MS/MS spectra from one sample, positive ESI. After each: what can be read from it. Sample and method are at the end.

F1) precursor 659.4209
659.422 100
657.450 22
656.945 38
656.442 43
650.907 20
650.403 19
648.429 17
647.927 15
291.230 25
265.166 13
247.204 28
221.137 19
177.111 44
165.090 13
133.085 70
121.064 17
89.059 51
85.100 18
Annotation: By mass alone: 133.085 C6H13O3+, 121.064 C8H9O+, 89.059 C4H9O2+. Retention time: 380 s.

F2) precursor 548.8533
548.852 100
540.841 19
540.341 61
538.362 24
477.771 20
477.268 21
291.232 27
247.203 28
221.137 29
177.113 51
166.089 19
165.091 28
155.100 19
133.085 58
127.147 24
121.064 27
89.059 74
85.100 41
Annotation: By mass alone: 127.147 C9H19+, 89.059 C4H9O2+, 85.100 C6H13+. Retention time: 383 s.

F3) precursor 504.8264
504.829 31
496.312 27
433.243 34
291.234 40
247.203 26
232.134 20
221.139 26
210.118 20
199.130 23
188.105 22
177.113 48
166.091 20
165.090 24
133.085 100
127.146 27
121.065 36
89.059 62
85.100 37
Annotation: By mass alone: 89.059 C4H9O2+, 85.100 C6H13+. Retention time: 383 s.

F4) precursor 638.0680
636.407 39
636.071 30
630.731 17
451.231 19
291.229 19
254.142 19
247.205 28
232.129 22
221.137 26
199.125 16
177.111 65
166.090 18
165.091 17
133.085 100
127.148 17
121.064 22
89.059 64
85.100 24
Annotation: By mass alone: 165.091 C10H13O2+, 133.085 C6H13O3+, 127.148 C9H19+, 121.064 C8H9O+, 89.059 C4H9O2+, 85.100 C6H13+. Retention time: 374 s.

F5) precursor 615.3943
615.395 89 C29H59O13+ (precursor)
612.921 26
612.415 42
606.880 26
606.380 44
604.905 17
604.399 20
603.907 20
291.231 33 C19H31O2+
247.204 33 C17H27O+
221.138 26 C10H21O5+
177.112 57 C8H17O4+
165.092 24
133.085 100 C6H13O3+
121.065 21 C8H9O+
89.059 80 C4H9O2+
87.043 19 C4H7O2+
85.100 18 C6H13+
Annotation: Ion formula probably C29H59O13+. This scan alone may not settle the call. Retention time: 381 s.

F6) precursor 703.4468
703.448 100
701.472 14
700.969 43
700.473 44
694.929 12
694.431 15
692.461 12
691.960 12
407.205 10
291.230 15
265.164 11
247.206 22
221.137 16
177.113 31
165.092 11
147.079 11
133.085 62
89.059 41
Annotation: By mass alone: 89.059 C4H9O2+. Retention time: 381 s.

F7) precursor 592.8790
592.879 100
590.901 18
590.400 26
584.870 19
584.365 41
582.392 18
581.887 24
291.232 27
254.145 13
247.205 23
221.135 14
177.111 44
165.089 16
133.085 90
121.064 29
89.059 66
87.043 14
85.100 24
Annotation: By mass alone: 89.059 C4H9O2+, 85.100 C6H13+. Retention time: 381 s.

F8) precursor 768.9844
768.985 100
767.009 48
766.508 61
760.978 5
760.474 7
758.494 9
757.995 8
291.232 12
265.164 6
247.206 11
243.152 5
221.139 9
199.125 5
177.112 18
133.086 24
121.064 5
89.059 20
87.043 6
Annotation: By mass alone: 133.086 C6H13O3+, 89.059 C4H9O2+, 87.043 C4H7O2+. Retention time: 378 s.

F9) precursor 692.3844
689.430 18
637.317 24
615.341 40
577.297 22 C31H45O10+
555.313 19 C29H47O10+
291.231 23 C19H31O2+
255.210 30 C19H27+
254.142 23
247.204 24 C17H27O+
221.139 31 C13H19NO2+•
177.111 51 C8H17O4+
173.131 20 C13H17+
146.094 20
133.085 100 C6H13O3+
127.149 17
121.064 19 C8H9O+
89.059 71 C4H9O2+
87.044 24 C4H7O2+
Annotation: Ion formula probably C33H58NO14+. Retention time: 372 s.

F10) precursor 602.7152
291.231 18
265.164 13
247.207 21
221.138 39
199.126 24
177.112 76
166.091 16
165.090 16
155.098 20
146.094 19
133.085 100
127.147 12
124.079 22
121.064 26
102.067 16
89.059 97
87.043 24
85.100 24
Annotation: By mass alone: 127.147 C9H19+, 121.064 C8H9O+, 89.059 C4H9O2+, 87.043 C4H7O2+, 85.100 C6H13+. Retention time: 376 s.

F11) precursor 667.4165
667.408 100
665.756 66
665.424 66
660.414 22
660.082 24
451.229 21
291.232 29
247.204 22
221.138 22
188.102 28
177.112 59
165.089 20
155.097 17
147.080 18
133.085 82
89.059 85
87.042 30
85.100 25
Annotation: By mass alone: 89.059 C4H9O2+. Retention time: 373 s.

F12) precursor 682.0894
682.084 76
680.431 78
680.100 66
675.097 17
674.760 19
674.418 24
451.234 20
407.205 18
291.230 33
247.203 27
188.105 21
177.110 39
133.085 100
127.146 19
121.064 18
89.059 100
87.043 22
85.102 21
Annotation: By mass alone: 89.059 C4H9O2+, 87.043 C4H7O2+. Retention time: 374 s.

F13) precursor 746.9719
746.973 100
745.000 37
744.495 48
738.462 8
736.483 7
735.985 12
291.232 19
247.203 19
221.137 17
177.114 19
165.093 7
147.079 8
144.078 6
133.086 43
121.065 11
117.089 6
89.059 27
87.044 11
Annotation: By mass alone: 133.086 C6H13O3+, 121.065 C8H9O+, 89.059 C4H9O2+, 87.044 C4H7O2+. Retention time: 380 s.

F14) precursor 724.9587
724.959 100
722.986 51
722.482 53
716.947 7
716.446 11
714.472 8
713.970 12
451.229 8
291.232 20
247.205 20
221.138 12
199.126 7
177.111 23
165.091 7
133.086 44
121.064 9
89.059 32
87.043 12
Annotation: By mass alone: 165.091 C10H13O2+, 133.086 C6H13O3+, 89.059 C4H9O2+, 87.043 C4H7O2+. Retention time: 379 s.

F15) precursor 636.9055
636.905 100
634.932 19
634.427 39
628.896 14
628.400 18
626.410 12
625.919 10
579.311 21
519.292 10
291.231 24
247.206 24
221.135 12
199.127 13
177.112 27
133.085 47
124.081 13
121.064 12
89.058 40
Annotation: By mass alone: 121.064 C8H9O+. Retention time: 382 s.

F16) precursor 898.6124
898.611 100 C45H88NO16+ (precursor)
896.495 4
895.477 4
881.574 5 C45H85O16+
817.454 12
335.258 6 C21H35O3+
302.304 9 C18H40NO2+
291.233 19
284.297 4
248.211 4
247.205 21 C17H27O+
177.113 11 C11H15NO+•
175.096 3 C8H15O4+
133.085 29 C6H13O3+
131.074 4
89.059 21 C4H9O2+
87.043 3 C4H7O2+
85.099 4
Annotation: Ion formula probably C45H88NO16+. Retention time: 384 s.

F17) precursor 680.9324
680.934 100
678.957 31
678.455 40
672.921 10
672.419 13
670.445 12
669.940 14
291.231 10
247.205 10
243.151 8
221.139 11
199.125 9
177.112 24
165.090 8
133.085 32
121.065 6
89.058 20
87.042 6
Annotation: By mass alone: 133.085 C6H13O3+, 121.065 C8H9O+, 89.058 C4H9O2+. Retention time: 379 s.

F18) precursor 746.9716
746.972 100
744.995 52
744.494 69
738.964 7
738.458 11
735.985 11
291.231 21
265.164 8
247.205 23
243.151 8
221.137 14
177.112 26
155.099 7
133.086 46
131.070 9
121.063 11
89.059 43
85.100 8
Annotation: By mass alone: 133.086 C6H13O3+, 131.070 C6H11O3+, 89.059 C4H9O2+, 85.100 C6H13+. Retention time: 377 s.

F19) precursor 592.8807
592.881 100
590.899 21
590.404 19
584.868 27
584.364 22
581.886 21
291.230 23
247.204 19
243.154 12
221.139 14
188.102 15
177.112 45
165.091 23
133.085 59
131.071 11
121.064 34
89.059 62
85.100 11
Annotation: By mass alone: 165.091 C10H13O2+, 89.059 C4H9O2+, 85.100 C6H13+. Retention time: 383 s.

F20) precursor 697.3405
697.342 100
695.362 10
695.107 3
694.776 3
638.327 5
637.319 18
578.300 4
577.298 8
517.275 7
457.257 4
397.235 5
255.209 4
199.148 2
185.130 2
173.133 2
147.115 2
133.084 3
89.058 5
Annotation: Precursor loses C2H4O2 to 637.319, C6H12O6 to 517.275. By mass alone: 147.115 C11H15+. Retention time: 371 s.

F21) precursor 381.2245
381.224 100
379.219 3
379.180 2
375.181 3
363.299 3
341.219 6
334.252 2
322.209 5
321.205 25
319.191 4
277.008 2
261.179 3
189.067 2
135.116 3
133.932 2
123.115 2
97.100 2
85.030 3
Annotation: Ion formula probably C19H34NaO6+. Retention time: 371 s.

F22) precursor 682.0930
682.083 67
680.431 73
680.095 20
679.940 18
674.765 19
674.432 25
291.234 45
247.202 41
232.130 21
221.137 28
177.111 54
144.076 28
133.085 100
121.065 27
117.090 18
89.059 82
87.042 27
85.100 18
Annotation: By mass alone: 89.059 C4H9O2+, 85.100 C6H13+. Retention time: 372 s.

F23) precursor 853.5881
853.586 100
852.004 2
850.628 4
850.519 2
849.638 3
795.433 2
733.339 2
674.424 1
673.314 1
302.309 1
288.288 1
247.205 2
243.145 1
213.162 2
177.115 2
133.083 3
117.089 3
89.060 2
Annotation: Ion formula probably C42H86NaO15+. Another ion of the same compound would help confirm this. Retention time: 371 s.

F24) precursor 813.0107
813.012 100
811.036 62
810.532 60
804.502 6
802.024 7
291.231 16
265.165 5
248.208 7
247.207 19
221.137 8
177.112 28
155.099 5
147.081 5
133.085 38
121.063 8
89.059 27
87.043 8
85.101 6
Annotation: By mass alone: 89.059 C4H9O2+, 87.043 C4H7O2+, 85.101 C6H13+. Retention time: 377 s.

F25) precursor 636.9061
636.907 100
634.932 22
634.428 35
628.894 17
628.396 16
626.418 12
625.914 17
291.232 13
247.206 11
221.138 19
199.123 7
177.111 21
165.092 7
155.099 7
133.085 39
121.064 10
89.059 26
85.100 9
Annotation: By mass alone: 89.059 C4H9O2+. Retention time: 381 s.

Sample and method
Organism or sample type: Homo sapiens
Acquired on: maXis impact HD
Preparation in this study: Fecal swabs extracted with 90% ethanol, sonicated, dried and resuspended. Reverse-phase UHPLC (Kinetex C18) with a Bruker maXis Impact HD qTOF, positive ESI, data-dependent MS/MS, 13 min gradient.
Extract: 90% ethanol-water
Method: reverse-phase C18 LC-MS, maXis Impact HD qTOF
Material: stool (fecal swab)
Dataset: American Gut Phase 1 - Metabolomics
MassIVE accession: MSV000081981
